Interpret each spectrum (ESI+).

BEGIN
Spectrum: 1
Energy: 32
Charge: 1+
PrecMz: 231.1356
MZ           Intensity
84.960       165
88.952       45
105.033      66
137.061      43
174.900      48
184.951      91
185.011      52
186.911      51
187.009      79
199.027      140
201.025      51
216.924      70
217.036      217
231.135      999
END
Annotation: Tentative composition C13H20NaO2+. This ion alone may not settle the call. RT 13.6 min.

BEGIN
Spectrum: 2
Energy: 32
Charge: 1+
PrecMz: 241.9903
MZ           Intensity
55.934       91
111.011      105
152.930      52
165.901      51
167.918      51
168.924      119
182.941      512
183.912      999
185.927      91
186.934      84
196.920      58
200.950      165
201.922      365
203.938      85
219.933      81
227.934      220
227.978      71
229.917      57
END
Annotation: Likely inorganic or metal-containing ion. Confidence 0.80. The spectrum may be mixed. RT 13.6 min.

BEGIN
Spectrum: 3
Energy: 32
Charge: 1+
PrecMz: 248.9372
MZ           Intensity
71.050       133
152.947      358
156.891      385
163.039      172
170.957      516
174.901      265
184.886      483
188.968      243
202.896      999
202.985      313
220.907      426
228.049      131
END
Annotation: Likely inorganic or metal-containing ion. Confidence 0.80. The spectrum may be mixed. RT 13.6 min.

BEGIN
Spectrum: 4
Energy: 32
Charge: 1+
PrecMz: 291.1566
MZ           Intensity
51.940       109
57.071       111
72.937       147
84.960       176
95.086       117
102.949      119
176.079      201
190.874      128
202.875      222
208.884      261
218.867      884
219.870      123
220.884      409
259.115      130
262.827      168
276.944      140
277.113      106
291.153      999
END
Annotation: Likely inorganic or metal-containing ion. Confidence 0.80. The spectrum may be mixed. RT 13.6 min.

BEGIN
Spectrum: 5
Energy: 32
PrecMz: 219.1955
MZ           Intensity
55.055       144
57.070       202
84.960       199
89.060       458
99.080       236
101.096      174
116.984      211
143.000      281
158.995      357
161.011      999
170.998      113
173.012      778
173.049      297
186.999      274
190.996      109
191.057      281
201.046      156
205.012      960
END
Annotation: Tentative composition C12H27O3+. The call may need more than this one scan. Some main peaks are unassigned, so the spectrum may be mixed. The spectrum may be mixed. RT 13.6 min.

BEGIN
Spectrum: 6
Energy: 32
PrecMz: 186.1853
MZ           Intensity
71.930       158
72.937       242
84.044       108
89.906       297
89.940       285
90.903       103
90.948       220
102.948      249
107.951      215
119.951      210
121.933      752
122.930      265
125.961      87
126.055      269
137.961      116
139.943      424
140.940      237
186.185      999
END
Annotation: Tentative composition C11H24NO+. Some main peaks are unassigned, so the spectrum may be mixed. The spectrum may be mixed. RT 13.6 min.

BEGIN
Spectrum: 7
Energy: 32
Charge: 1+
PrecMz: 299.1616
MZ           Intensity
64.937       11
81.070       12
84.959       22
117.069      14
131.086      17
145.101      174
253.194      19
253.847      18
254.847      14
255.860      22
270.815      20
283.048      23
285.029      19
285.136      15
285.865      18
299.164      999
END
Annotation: By mass alone: 145.101 C11H13+, 131.086 C10H11+, 117.069 C9H9+, 81.070 C6H9+. RT 13.6 min.

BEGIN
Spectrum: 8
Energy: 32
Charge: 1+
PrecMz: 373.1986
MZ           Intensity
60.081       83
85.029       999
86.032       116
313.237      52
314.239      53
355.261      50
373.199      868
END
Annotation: By mass alone: 85.029 C4H5O2+, 60.081 C3H10N+. Commonly read as 85.029 (the acylcarnitine marker), though other structures fit. RT 13.6 min.

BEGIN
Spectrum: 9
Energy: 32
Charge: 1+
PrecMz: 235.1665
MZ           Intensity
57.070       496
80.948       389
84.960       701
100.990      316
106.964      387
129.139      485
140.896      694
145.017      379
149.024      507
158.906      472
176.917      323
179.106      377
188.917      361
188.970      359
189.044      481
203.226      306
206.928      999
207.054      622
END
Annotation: By mass alone: 129.139 C7H17N2+, 57.070 C4H9+. The spectrum may be mixed. RT 13.6 min.

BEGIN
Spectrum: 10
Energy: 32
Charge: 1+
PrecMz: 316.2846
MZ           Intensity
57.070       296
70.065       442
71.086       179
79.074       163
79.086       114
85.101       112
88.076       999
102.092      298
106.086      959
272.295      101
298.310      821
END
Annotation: Main product ions: 106.086 C4H12NO2+, 88.076 C4H10NO+, 70.065 C4H8N+. C18H38NO3+; most likely C18H37NO3 as [M+H]+. No structure assigned. Class: Fatty Acyls. Confidence 0.76. The spectrum may be mixed. RT 13.6 min.
Possible structures for C18H37NO3 [M+H]+ (probability): N,N-bis(2-hydroxyethyl)tetradecanamide, CCCCCCCCCCCCCC(=O)N(CCO)CCO, p=0.50 | something else, p=0.50

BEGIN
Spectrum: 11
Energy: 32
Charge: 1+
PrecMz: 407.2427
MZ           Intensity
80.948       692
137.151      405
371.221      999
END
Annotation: Neutral losses: 2 H2O to 371.221. Tentative composition C23H35O6+. RT 13.6 min.

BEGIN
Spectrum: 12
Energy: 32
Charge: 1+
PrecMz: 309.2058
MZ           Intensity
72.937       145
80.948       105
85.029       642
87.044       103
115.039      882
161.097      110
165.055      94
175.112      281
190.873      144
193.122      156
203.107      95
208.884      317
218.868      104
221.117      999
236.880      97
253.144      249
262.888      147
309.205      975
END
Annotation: Fragments: 253.144 C14H21O4+, 221.117 C13H17O3+, 193.122 C12H17O2+, 175.112 C12H15O+, 115.039 C5H7O3+, 85.029 C4H5O2+. C18H29O4+; most likely C18H28O4 as [M+H]+. No structure assigned. Confidence 0.80. The spectrum may be mixed. RT 13.6 min.

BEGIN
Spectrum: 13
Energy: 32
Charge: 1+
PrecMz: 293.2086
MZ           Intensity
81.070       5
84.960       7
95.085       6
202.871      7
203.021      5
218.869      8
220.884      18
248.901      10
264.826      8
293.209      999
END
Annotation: Likely inorganic or metal-containing ion. Confidence 0.80. RT 13.6 min.

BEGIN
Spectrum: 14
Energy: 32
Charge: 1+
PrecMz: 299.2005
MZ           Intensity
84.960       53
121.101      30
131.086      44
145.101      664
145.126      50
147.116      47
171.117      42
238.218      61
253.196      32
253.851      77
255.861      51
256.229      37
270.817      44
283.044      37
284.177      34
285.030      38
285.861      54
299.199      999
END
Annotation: Fragments: 253.196 C19H25+, 171.117 C13H15+, 145.101 C11H13+, 131.086 C10H11+. Tentative composition C20H27O2+. Confidence 0.84. The spectrum may be mixed. RT 13.6 min.
Possible structures for C20H26O2 [M+H]+ (probability): CC12CCC3C(CCC4=CC(=O)C5CC5C43C)C1CCC2=O, p=0.16 | something else, p=0.84

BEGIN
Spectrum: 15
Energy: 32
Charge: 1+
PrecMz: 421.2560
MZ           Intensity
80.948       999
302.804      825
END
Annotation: Tentative composition C22H38NaO6+. A better scan would help confirm this. RT 13.6 min.

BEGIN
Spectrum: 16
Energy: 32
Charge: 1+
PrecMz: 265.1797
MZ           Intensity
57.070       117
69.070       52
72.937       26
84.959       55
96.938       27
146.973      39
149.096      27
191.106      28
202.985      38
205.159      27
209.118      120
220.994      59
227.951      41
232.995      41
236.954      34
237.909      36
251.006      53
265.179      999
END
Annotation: Neutral losses: C4H8 to 209.118. Tentative composition C16H25O3+. The call may need more than this one scan. The spectrum may be mixed. RT 13.7 min.

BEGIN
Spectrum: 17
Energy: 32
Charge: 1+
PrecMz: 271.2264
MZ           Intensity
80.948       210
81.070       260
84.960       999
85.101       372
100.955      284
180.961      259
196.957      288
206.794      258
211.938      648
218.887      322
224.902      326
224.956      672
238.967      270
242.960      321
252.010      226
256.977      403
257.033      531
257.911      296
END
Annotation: Tentative composition C16H31O3+. This ion alone may not settle the call. Some main peaks are unassigned, so the spectrum may be mixed. RT 13.7 min.

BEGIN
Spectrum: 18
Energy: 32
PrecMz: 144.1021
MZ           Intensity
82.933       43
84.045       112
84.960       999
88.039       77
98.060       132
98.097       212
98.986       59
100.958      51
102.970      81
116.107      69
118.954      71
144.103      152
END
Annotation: Neutral losses: CH2O2 to 98.097, C2H6O to 98.060. Fragment formulas: 98.097 C6H12N+, 98.060 C5H8NO+. Ion formula C7H14NO2+; adduct and structure open. Some main peaks are unassigned, so the spectrum may be mixed. RT 13.7 min.

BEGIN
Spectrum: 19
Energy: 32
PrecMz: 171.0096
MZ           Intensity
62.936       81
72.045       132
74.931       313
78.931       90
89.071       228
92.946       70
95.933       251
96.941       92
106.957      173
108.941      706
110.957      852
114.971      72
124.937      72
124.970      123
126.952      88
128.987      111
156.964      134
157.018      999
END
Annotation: Likely inorganic or metal-containing ion. Confidence 0.80. The spectrum may be mixed. RT 13.7 min.

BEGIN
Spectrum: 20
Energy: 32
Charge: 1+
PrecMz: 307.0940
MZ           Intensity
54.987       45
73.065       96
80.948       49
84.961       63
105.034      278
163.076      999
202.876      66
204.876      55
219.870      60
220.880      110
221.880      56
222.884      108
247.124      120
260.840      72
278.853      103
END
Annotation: By mass alone: 73.065 C4H9O+. Ranked ion formulas (unconfirmed): C12H20O7P+ 0.31. RT 13.7 min.

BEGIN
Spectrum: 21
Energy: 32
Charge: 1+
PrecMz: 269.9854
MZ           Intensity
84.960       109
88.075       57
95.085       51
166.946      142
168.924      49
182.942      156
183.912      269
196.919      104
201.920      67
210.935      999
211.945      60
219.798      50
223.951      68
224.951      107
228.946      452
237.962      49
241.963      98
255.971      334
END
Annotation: Likely inorganic or metal-containing ion. Confidence 0.80. RT 13.7 min.

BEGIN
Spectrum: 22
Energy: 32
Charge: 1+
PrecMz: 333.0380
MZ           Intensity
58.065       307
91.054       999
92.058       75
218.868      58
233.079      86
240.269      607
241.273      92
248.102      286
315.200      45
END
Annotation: By mass alone: 91.054 C7H7+, 58.065 C3H8N+. Commonly read as 91.054 (benzyl or tropylium), though other structures fit. The spectrum may be mixed. RT 13.7 min.

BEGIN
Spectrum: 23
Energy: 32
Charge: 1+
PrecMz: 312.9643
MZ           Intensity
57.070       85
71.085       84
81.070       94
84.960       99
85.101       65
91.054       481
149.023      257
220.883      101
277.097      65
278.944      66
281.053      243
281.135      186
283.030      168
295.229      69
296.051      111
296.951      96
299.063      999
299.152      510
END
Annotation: By mass alone: 91.054 C7H7+, 85.101 C6H13+, 81.070 C6H9+, 71.085 C5H11+, 57.070 C4H9+. Commonly read as 91.054 (benzyl or tropylium), though other structures fit. The spectrum may be mixed. RT 13.7 min.

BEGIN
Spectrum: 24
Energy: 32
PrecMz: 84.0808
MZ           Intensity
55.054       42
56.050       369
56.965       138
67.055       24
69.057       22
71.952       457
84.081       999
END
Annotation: Neutral losses: C2H4 to 56.050. Ion formula C5H10N+; adduct and structure open. A better scan would help confirm this. The spectrum may be mixed. RT 13.7 min.

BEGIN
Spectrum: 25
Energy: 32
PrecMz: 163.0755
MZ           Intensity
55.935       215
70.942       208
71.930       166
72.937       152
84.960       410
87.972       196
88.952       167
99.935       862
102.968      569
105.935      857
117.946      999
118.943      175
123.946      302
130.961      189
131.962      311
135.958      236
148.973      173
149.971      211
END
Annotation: Likely inorganic or metal-containing ion. Confidence 0.80. The spectrum may be mixed. RT 13.7 min.

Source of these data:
Mass spectrometer: Thermo Q Exactive HF-X Orbitrap
Study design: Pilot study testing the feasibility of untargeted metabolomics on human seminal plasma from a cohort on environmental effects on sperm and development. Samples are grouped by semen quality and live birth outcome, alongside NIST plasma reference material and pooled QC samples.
Run type: pooled QC
Run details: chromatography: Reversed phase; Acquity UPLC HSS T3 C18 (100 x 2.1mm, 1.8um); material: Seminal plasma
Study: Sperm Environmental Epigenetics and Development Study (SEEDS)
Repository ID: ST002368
